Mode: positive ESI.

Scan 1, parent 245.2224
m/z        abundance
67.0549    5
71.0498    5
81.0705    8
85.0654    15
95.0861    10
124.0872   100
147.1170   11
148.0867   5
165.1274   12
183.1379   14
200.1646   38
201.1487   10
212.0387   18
Losses from the precursor: C2H7N to 200.1646. By mass alone: 85.0654 C5H9O+, 71.0498 C4H7O+. No confident formula. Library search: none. RT 3.4 min.

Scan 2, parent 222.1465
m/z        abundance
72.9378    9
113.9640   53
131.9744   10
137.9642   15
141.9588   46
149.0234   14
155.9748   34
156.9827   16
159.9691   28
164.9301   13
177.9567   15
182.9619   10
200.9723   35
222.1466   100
Composition C11H21NNaO2+; not identified further. This ion alone may not settle the call. Much of the strong signal is not assigned to this ion. RT 3.4 min.

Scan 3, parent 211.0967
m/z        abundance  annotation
67.0550    5          C5H7+
81.0705    9          C6H9+
93.0704    7          C7H9+
95.0497    5          C6H7O+
95.0860    7          C7H11+
105.0340   53         C7H5O+
106.0373   5
107.0861   6          C8H11+
109.1016   12         C8H13+
119.0859   4          C9H11+ loss of C2H4O4
133.1013   6          C10H13+ loss of CH2O4
135.1170   13
149.0598   100        C9H9O2+ loss of C2H6O2
150.0631   8
Tentatively 2-(2-Hydroxyethoxy)ethyl benzoate, O=C(OCCOCCO)c1ccccc1 (C11H14O4, [M+H]+). Class: Benzene and substituted derivatives. RT 3.4 min.
Candidates for C11H14O4 [M+H]+, with the chance of each: 2-(2-Hydroxyethoxy)ethyl benzoate, O=C(OCCOCCO)c1ccccc1: 0.65 | something else: 0.35

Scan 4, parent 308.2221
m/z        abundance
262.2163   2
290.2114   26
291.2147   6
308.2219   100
Composition C18H30NO3+; not identified further. RT 3.5 min.

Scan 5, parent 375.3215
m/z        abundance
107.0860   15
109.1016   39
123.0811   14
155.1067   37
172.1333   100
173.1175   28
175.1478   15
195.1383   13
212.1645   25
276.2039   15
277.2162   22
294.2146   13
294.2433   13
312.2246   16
By mass alone: 173.1175 C9H17O3+, 172.1333 C9H18NO2+, 123.0811 C8H11O+, 109.1016 C8H13+, 107.0860 C8H11+. No confident formula. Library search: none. RT 3.5 min.

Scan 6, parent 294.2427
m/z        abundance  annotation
81.0707    11         C6H9+
90.9771    18
93.0705    11         C7H9+
95.0860    15         C7H11+
107.0861   12         C8H11+
121.1015   19         C9H13+
125.0599   24         C7H9O2+
127.1120   23         C8H15O+
135.1170   15         C10H15+
155.1071   11         C9H15O2+
191.1067   17
209.1173   100
277.1803   11
277.2163   15         C18H29O2+ loss of NH3
Ion C18H32NO2+, likely [M+NH4]+ of C18H28O2; structure open. RT 3.5 min.

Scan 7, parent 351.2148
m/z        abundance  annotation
74.0970    2
80.9484    3
93.0705    3          C7H9+
95.0860    3          C7H11+
99.0444    5          C5H7O2+
107.0859   3          C8H11+
109.0652   2          C7H9O+
119.0857   2          C9H11+
133.1013   3          C10H13+
153.0908   9          C9H13O2+
193.1224   5          C12H17O2+
211.1330   10         C12H19O3+
251.1257   2          C12H20NaO4+
351.2141   100        C18H32NaO5+ (precursor)
Best ion formula, uncertain: C18H32NaO5+. RT 3.6 min.

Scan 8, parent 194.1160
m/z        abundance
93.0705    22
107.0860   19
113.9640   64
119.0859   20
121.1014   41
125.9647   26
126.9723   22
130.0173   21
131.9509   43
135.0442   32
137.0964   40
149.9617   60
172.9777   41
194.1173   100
Reads as inorganic or metal-containing ion. A better scan would help confirm this. RT 3.6 min.

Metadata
Sample origin: Homo sapiens
MS platform: Q Exactive
Study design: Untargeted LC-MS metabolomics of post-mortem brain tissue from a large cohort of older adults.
Material: brain tissue
Title: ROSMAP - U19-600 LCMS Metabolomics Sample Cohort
Tags: brain
